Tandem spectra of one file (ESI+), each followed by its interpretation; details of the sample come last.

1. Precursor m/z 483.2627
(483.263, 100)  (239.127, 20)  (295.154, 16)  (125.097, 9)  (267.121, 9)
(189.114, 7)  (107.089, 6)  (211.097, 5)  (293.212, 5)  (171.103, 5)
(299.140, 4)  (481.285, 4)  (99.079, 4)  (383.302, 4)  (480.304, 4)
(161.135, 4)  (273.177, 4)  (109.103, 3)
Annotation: C23H40NaO9+; most likely C23H40O9 as [M+Na]+. No structure assigned. This scan alone may not settle the call. Confidence 0.83. Retention time: 5.8 min.

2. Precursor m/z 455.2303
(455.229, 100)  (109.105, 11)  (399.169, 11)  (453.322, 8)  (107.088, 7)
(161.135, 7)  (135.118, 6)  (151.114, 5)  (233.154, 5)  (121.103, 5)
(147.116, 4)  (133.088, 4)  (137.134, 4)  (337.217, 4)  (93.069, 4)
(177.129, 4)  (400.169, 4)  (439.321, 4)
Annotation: Neutral losses: C4H8 to 399.169. C21H36NaO9+; most likely C21H36O9 as [M+Na]+. No structure assigned. This ion alone may not settle the call. Confidence 0.81. Retention time: 6.9 min.

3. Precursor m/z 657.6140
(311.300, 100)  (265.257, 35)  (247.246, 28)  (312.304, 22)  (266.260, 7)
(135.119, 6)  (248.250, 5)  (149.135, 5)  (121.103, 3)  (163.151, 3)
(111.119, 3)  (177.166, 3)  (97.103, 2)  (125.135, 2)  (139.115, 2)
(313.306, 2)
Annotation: By mass alone: 135.119 C10H15+. Formula candidates: C39H81N2O5+ (score 0.29, explains 89%); C44H81O3+ (score 0.14, explains 89%). Retention time: 8.5 min.

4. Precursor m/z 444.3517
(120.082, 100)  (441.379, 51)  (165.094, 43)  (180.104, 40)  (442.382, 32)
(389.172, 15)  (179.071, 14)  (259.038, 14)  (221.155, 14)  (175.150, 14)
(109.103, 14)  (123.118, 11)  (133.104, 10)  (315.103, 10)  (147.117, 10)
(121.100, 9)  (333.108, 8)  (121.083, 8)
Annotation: C28H46NO3+; most likely C28H45NO3 as [M+H]+. No structure assigned. Likely class: Carboxylic acids and derivatives. Confidence 0.88. Retention time: 9.0 min.

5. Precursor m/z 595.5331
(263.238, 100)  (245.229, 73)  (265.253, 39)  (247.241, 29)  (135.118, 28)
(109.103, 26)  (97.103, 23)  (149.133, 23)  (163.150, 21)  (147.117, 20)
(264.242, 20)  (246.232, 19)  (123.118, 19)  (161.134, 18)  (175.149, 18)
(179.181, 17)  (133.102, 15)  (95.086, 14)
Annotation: Ion formula probably C37H71O5+. Retention time: 10.9 min.

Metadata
Organism or sample type: Homo sapiens
Acquired on: maXis
Preparation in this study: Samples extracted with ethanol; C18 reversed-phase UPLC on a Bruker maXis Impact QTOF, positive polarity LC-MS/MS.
Clinical group: healthy late preterm infant
Method: C18 RP-UPLC maXis Impact positive mode
Material: feces
